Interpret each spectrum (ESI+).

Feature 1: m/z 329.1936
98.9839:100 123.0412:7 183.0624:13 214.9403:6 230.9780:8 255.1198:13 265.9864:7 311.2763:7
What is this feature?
Tentative formulas, best first: C15H30NaO6+, score 0.15. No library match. The spectrum may be mixed. tR 17.2 min.

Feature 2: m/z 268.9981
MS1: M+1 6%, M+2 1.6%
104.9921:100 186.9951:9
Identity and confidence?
Reads as salt cluster ion (C6H9O6Na4+). Estimated probability 0.97. tR 17.2 min.

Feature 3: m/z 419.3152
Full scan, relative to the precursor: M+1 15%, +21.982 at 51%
57.0699:62[C4H9+] 71.0854:77[C5H11+] 85.1010:43[C6H13+] 86.9758:7 123.0411:12 149.0229:100[C8H5O3+] 185.0288:23
What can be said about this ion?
C26H43O4+; most likely C26H42O4 as [M+H]+. No structure assigned. Estimated probability 0.97. tR 17.2 min.
Possible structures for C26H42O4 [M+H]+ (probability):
0.30 Diisononyl phthalate, CC(C)CCCCCCOC(=O)c1ccccc1C(=O)OCCCCCCC(C)C
0.05 Bis(3,5,5-trimethylhexyl) phthalate, CC(CCOC(=O)c1ccccc1C(=O)OCCC(C)CC(C)(C)C)CC(C)(C)C
0.03 bis(2,4-dimethylheptyl) benzene-1,2-dicarboxylate, CCCC(C)CC(C)COC(=O)c1ccccc1C(=O)OCC(C)CC(C)CCC
0.62 something else

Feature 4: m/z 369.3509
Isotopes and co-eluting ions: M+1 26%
57.0700:11[C4H9+] 63.9941:6 69.0700:9[C5H9+] 81.0698:24[C6H9+] 83.0854:11[C6H11+] 95.0855:23[C7H11+] 97.1008:10[C7H13+] 105.0709:6 109.1011:24[C8H13+] 117.8510:8 119.0858:7[C9H11+] 133.1011:7[C10H13+] 135.1164:17[C10H15+] 147.1163:28[C11H15+] 149.1325:14[C11H17+] 161.1321:23[C12H17+] 163.1468:9 175.1473:12[C13H19+] 203.1803:9 209.0787:8 215.1789:12[C16H23+] 243.2119:9 267.8524:7 324.3251:100 369.3492:32[precursor]
Which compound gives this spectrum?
Ion formula C27H45+; adduct and structure open. Estimated probability 0.92. tR 17.3 min.

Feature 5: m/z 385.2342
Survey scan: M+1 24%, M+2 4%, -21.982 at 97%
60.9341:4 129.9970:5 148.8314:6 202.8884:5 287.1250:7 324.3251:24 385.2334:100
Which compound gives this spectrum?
Tentative composition C22H34NaO4+. This scan alone may not settle the call. tR 17.3 min.

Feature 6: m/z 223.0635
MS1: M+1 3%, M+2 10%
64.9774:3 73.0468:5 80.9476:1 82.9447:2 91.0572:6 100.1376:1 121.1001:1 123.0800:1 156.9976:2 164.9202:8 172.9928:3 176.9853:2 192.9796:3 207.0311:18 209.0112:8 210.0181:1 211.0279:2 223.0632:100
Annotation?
Reads as siloxane background ion. Estimated probability 0.95. tR 17.3 min.

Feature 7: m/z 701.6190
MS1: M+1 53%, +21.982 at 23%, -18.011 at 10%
105.0697:23[C8H9+] 117.0698:12[C9H9+] 122.0962:5[C8H12N+] 131.0852:14[C10H11+] 286.2171:5[C19H28NO+] 355.3007:13 367.2995:7[C26H39O+] 384.3249:100[C26H42NO+] 401.3516:43[C26H45N2O+] 665.5958:8[C44H77N2O2+ (loss of 2 H2O)]
What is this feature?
Tentative composition C44H81N2O4+. Likely class: Fatty Acyls. Estimated probability 0.67. tR 17.3 min.
Possible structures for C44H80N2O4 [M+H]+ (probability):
0.47 CCCCCCC(O)CCCCCCCCCCC(=O)NCc1cccc(CNC(=O)CCCCCCCCCCC(O)CCCCCC)c1
0.53 something else

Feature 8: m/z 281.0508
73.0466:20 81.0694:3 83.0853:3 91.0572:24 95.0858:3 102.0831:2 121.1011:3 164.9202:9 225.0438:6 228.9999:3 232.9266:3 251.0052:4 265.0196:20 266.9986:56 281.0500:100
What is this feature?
Reads as siloxane background ion. Estimated probability 0.95. tR 17.3 min.

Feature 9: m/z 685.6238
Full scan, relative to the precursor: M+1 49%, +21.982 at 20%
66.0224:5 81.9535:5 105.0696:50[C8H9+] 106.9175:6 117.0699:9[C9H9+] 131.0855:8[C10H11+] 171.0131:7 274.9731:6 342.9887:5 343.0411:6 355.3026:7 384.3245:56[C26H42NO+] 386.3402:100[C26H44NO+] 401.3530:16[C26H45N2O+] 403.3672:12[C26H47N2O+]
Identity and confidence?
Tentative composition C44H81N2O3+. Estimated probability 0.67. tR 17.3 min.
Possible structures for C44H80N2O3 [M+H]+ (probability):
0.15 CCCCCCCCCCCCCCCCCC(=O)NCc1cccc(CNC(=O)CCCCCCCCCCC(O)CCCCCC)c1
0.04 CCCCCCCCCCCCCCCCCC(=O)NCc1ccc(CNC(=O)CCCCCCCCCCC(O)CCCCCC)cc1 (in silico)
0.81 something else

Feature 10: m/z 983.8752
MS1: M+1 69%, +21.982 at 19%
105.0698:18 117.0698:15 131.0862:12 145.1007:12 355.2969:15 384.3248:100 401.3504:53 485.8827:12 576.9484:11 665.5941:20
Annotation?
Small ions: 145.1007 C11H13+, 117.0698 C9H9+, 105.0698 C8H9+. Formula: undetermined. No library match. tR 17.3 min.

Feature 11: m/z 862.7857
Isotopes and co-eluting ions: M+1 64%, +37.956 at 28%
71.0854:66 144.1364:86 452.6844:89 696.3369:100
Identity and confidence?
Ion formula C54H104NO6+; adduct and structure open. This scan alone may not settle the call. Much of the strong signal is not assigned to this ion. tR 17.3 min.

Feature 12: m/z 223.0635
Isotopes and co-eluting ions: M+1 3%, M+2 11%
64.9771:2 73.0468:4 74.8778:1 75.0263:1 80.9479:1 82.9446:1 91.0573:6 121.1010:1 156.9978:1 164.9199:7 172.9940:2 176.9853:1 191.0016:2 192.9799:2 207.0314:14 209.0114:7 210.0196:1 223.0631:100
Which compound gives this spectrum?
Reads as siloxane background ion. Estimated probability 0.95. tR 17.4 min.

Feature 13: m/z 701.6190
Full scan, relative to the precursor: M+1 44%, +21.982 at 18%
105.0697:24[C8H9+] 117.0695:14[C9H9+] 122.0950:4 131.0853:16[C10H11+] 145.1011:9[C11H13+] 187.1479:5[C14H19+] 201.1645:5 221.9642:4 355.2993:14[C25H39O+] 356.1239:4 384.3253:100[C26H42NO+] 401.3523:43[C26H45N2O+] 665.5920:7
Best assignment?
Tentative composition C44H81N2O4+. Estimated probability 0.67. tR 17.4 min.
Possible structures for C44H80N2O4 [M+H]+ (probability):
0.47 CCCCCCC(O)CCCCCCCCCCC(=O)NCc1cccc(CNC(=O)CCCCCCCCCCC(O)CCCCCC)c1
0.53 something else

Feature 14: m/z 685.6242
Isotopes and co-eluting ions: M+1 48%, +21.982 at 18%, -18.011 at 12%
71.0856:8[C5H11+] 92.0700:9[C3H10NO2+] 105.0698:59[C8H9+] 117.0691:8[C9H9+] 131.0850:14[C10H11+] 306.1461:9 355.2985:12[C25H39O+] 384.3265:52[C26H42NO+] 386.3412:100[C26H44NO+] 401.3510:19[C26H45N2O+] 403.3647:18 572.6320:12 576.9453:11
Best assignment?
Tentative composition C44H81N2O3+. Estimated probability 0.67. tR 17.4 min.
Possible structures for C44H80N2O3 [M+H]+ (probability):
0.15 CCCCCCCCCCCCCCCCCC(=O)NCc1cccc(CNC(=O)CCCCCCCCCCC(O)CCCCCC)c1
0.04 CCCCCCCCCCCCCCCCCC(=O)NCc1ccc(CNC(=O)CCCCCCCCCCC(O)CCCCCC)cc1 (in silico)
0.81 something else

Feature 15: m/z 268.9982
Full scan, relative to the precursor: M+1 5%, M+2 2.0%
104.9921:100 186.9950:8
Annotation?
Reads as salt cluster ion (C6H9O6Na4+). Estimated probability 0.97. tR 17.4 min.

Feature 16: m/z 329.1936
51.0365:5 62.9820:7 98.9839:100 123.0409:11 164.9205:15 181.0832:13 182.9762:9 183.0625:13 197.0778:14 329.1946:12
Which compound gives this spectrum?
Tentative formulas, best first: C15H30NaO6+, score 0.17. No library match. The spectrum may be mixed. tR 17.5 min.

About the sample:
Species: Homo sapiens
Acquired on: Thermo Q Exactive Orbitrap
Genotype: wild type
Method: reversed phase C18, positive mode
Material: lung cancer cells
Time: 24 hours
Strain: A549
This injection: chromatography: Reversed phase; Phenomenex Kinetex C18 (150 x 2.1mm,2.6um)
Project: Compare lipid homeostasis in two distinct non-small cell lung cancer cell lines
